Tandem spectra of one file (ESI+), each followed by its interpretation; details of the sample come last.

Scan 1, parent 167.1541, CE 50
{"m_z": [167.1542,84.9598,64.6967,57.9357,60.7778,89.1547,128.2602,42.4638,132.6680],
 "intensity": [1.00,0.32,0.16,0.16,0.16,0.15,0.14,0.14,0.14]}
Ion formula probably C10H19N2+. This ion alone may not settle the call. Some main peaks are unassigned, so the spectrum may be mixed. RT = 416 s

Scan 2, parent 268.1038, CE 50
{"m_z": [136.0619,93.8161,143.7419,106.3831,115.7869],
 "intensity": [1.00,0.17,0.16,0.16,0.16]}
The ion is C10H14N5O4+. A better scan would help confirm this. RT = 416 s.
Candidates for C10H13N5O4 [M+H]+, with the chance of each: 2-(hydroxymethyl)-5-(2-imino-1H-purin-9-yl)oxolane-3,4-diol, N=c1nc2c(c[nH]1)ncn2C1OC(CO)C(O)C1O, p=0.16; Adenosine, Nc1ncnc2c1ncn2C1OC(CO)C(O)C1O, p=0.05; 2-(6-aminopurin-9-yl)oxane-3,4,5-triol, Nc1ncnc2c1ncn2C1OCC(O)C(O)C1O, p=0.05; not listed, p=0.74
Annotated peaks: 136.0619 C5H6N5+ (loss of C5H8O4)

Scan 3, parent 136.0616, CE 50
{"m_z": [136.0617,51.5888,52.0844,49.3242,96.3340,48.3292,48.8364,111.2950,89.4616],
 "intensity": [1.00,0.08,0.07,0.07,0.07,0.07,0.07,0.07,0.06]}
The ion is C5H6N5+. A better scan would help confirm this. RT = 416 s

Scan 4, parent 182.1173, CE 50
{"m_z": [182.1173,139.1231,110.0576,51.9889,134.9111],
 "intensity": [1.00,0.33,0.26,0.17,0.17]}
Ion formula probably C10H16NO2+. The spectrum may be mixed. RT = 416 s

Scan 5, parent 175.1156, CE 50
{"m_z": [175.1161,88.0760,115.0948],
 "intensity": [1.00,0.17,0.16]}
The ion is C8H16NO3+. The selected precursor is its M+1 isotope peak. RT = 416 s

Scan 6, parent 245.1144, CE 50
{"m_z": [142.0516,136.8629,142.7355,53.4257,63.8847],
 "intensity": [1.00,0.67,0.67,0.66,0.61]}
Ion formula probably C10H18N3O2S+. The selected precursor is its M+1 isotope peak. RT = 417 s

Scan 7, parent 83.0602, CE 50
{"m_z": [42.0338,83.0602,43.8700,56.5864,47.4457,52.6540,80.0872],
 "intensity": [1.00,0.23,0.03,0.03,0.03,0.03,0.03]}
The ion is C4H7N2+. A better scan would help confirm this. RT = 417 s.
Annotated peaks: 42.0338 C2H4N+ (loss of C2H3N); 83.0602 C4H7N2+ (precursor)

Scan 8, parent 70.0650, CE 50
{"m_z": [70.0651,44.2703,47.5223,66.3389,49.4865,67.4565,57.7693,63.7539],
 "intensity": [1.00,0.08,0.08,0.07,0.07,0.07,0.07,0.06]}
The ion is C4H8N+. A better scan would help confirm this. RT = 417 s

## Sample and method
Species: Homo sapiens (uninfected)
Mass spectrometer: Thermo Orbitrap Exploris 240
Health: uninfected
Time: 12 h
Material: red blood cells
Dose: 41 µM
Sample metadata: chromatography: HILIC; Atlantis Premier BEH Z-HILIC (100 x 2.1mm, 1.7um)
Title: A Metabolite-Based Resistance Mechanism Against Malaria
